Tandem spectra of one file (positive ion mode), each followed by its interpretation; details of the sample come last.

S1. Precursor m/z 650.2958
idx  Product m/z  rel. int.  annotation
1  127.038  3
2  135.116  3
3  153.126  17  C10H17O+
4  189.052  16  C11H9O3+
5  190.059  3
6  196.011  8
7  203.031  42  C11H7O4+
8  204.038  7
9  214.023  9
10  215.032  3
11  240.000  30
12  243.099  12  C15H15O3+
13  261.112  13  C15H17O4+
14  265.081  3
15  266.088  3
16  267.096  4
17  283.093  100  C17H15O4+
18  298.081  5
19  395.145  9  C23H23O6+
20  423.234  2
21  463.138  3
22  484.112  78
23  485.117  10
24  575.358  4
25  629.364  3
26  647.374  4
27  648.386  3
Call: Likely formula C36H40O10 ([M+NH4]+, ion C36H44NO10+). Confidence 0.77. Retention 421 s.

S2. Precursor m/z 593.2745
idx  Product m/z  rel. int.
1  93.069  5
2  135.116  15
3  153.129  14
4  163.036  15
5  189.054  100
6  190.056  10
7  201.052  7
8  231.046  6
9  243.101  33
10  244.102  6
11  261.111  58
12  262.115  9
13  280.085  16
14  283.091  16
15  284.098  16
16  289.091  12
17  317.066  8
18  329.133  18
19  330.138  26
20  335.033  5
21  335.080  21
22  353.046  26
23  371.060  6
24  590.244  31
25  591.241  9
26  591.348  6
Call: Low-mass fragments fit 135.116 C10H15+, 93.069 C7H9+. Retention 429 s.

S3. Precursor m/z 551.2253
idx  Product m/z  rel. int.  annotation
1  161.056  4
2  177.050  4
3  189.052  18  C11H9O3+
4  219.064  100  C12H11O4+
5  220.067  11
6  243.101  7  C15H15O3+
7  261.106  4
8  273.111  8  C16H17O4+
9  291.120  11  C16H19O5+
Call: Tentative composition C31H35O9+. Confidence 0.77. Retention 440 s.

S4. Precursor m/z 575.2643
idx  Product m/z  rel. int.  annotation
1  93.069  3
2  135.116  13  C10H15+
3  153.126  27  C10H17O+
4  154.129  4
5  159.043  2
6  163.037  28  C9H7O3+
7  164.041  3
8  173.059  3
9  175.037  6  C10H7O3+
10  187.038  7  C11H7O3+
11  189.053  28  C11H9O3+
12  190.055  3
13  201.053  12  C12H9O3+
14  203.067  2
15  215.068  3
16  243.100  100  C15H15O3+
17  244.103  16
18  261.109  3
19  283.095  3
20  297.148  3
21  313.104  7  C18H17O5+
22  573.210  2
Call: Likely formula C34H38O8 ([M+H]+, ion C34H39O8+). This ion alone may not settle the call. Confidence 0.89. Retention 450 s.

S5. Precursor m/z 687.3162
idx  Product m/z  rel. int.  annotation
1  93.069  3
2  107.086  6  C8H11+
3  135.116  28  C10H15+
4  136.120  4
5  153.126  83  C10H17O+
6  154.128  8
7  163.038  31  C9H7O3+
8  164.042  4
9  175.040  4
10  203.033  100  C11H7O4+
11  204.037  11
12  205.040  2
13  215.029  6
14  297.147  2
15  315.163  3
16  337.146  3
17  355.159  3
Call: Tentative composition C40H47O10+. Confidence 0.66. Retention 460 s.

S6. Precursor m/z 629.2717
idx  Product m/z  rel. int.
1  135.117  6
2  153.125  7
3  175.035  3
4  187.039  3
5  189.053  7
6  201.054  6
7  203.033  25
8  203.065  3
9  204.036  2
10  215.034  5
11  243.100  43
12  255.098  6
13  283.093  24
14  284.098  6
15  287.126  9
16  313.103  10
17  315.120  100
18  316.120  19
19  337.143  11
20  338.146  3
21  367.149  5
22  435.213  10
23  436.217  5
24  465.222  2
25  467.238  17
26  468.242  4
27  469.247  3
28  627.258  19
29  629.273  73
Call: Low-mass fragments fit 135.117 C10H15+. Tentative formulas, best first: C37H41O9+, score 0.25. Retention 466 s.

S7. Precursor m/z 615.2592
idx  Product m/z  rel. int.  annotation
1  107.084  2
2  135.115  16  C10H15+
3  136.120  3
4  153.126  36  C10H17O+
5  154.128  4
6  189.053  77  C11H9O3+
7  190.057  11
8  201.054  3
9  203.033  100  C11H7O4+
10  204.036  13
11  207.065  4  C11H11O4+
12  215.032  8  C12H7O4+
13  243.100  29  C15H15O3+
14  244.104  5
15  261.111  41  C15H17O4+
16  262.114  7
17  278.114  5
18  279.119  3
19  355.153  2
20  414.240  4
21  446.229  2
22  615.260  3  C36H39O9+ precursor
Call: Tentative composition C36H39O9+. This ion alone may not settle the call. Confidence 0.68. Retention 495 s.

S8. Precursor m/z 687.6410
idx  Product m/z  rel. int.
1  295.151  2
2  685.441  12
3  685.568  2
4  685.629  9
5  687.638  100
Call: Ion formula C42H84N2NaO3+; adduct and structure open. This ion alone may not settle the call. Retention 679 s.

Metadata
Source given for the study: food metagenome
Instrument: maXis
Preparation in this study: Standard ethanol extraction of food; C18 reversed-phase UHPLC, Bruker maXis Impact QTOF, positive polarity LC-MS/MS.
Method: C18 UHPLC, positive mode, maXis Impact
Material: Grapefruit_peel
Extract: ethanol
Dataset: GFOP - Food - plate26 fruit/veg mixed
